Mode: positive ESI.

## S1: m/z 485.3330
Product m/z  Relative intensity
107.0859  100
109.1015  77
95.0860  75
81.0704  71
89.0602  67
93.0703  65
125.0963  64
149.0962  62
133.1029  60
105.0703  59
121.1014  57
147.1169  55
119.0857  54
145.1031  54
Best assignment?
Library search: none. Formula: undetermined. Fragments with one fitting formula: 109.1015 C8H13+, 107.0859 C8H11+, 95.0860 C7H11+, 89.0602 C4H9O2+, 81.0704 C6H9+. Commonly read as 89.0602 (polyethylene glycol unit), though other structures fit. Elutes at 4.8 min.

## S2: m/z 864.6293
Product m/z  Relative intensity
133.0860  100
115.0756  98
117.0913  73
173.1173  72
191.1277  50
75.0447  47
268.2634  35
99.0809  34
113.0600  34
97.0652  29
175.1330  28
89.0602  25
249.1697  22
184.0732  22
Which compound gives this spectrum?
Main product ions: 117.0913 C6H13O2+, 115.0756 C6H11O2+. Best ion formula, uncertain: C42H90NO16+. Estimated probability 0.74. Elutes at 4.9 min.

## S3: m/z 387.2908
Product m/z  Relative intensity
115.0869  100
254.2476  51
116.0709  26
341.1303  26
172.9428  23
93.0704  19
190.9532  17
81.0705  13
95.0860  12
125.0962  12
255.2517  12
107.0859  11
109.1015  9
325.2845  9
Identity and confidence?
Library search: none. Formula: undetermined. Fragments with one fitting formula: 116.0709 C5H10NO2+, 115.0869 C5H11N2O+, 95.0860 C7H11+, 93.0704 C7H9+, 81.0705 C6H9+. Elutes at 4.9 min.

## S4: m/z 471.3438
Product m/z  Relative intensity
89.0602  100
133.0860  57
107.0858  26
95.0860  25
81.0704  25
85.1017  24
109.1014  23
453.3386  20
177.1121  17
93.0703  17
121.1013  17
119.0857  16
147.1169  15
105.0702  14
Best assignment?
Assigned ions: 107.0858 C8H11+, 95.0860 C7H11+, 85.1017 C6H13+, 81.0704 C6H9+. Best ion formula, uncertain: C30H47O4+. Estimated probability 0.83. Elutes at 5.1 min.

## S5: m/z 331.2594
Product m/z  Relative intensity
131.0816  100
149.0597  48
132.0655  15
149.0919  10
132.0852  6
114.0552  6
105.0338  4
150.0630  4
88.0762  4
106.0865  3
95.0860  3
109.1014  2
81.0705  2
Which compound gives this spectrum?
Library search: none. Formula: undetermined. Fragments with one fitting formula: 149.0919 C5H13N2O3+, 132.0655 C5H10NO3+, 131.0816 C5H11N2O2+, 114.0552 C5H8NO2+. Elutes at 5.1 min.

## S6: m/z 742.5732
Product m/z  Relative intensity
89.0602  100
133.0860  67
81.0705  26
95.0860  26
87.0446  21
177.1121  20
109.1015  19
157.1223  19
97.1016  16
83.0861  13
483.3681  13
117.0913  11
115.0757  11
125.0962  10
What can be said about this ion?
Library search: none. Formula: undetermined. Fragments with one fitting formula: 109.1015 C8H13+, 95.0860 C7H11+, 89.0602 C4H9O2+, 87.0446 C4H7O2+, 81.0705 C6H9+. Commonly read as 89.0602 (polyethylene glycol unit), though other structures fit. Elutes at 5.4 min.

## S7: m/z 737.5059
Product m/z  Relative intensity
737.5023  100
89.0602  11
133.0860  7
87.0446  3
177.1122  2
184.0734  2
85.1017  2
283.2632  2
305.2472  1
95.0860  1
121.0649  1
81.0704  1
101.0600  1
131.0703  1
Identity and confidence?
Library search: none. Candidate ion formulas, none certain: C38H73O13+, score 0.14; C39H69N4O9+, score 0.10. Fragments with one fitting formula: 121.0649 C8H9O+, 95.0860 C7H11+, 89.0602 C4H9O2+, 87.0446 C4H7O2+, 85.1017 C6H13+. Commonly read as 89.0602 (polyethylene glycol unit), though other structures fit. Elutes at 5.5 min.

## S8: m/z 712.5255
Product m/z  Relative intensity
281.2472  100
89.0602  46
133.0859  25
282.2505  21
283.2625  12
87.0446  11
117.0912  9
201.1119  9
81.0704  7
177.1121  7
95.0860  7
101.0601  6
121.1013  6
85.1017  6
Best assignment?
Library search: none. Formula: undetermined. Fragments with one fitting formula: 117.0912 C6H13O2+, 95.0860 C7H11+, 89.0602 C4H9O2+, 87.0446 C4H7O2+, 81.0704 C6H9+. Commonly read as 89.0602 (polyethylene glycol unit), though other structures fit. Elutes at 5.7 min.

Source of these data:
Listed for the study as a whole: Homo sapiens, environmental samples
Instrument: Orbitrap (Q-Exactive)
Preparation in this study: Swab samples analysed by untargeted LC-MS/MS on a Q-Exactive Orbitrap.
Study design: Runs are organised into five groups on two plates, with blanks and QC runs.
Material: swab
